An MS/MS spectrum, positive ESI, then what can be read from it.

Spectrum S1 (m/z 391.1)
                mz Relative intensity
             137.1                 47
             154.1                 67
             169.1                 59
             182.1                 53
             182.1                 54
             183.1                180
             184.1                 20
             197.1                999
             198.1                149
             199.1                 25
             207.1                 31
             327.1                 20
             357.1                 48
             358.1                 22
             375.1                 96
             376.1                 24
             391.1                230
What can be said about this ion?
Likely COc1cc2c(c(OC)c1OC)OCC1c3cc(O)c(OC)c(OC)c3OC21 or a close isomer (C20H22O8, [M+H]+).
Structure candidates for C20H22O8 [M+H]+, most likely first: COc1cc2c(c(OC)c1OC)OCC1c3cc(O)c(OC)c(OC)c3OC21 0.43; Abruquinone B, COC1=C(OC)C(=O)C(C2COc3c(cc(OC)c(OC)c3OC)C2)=CC1=O 0.14; other 0.43
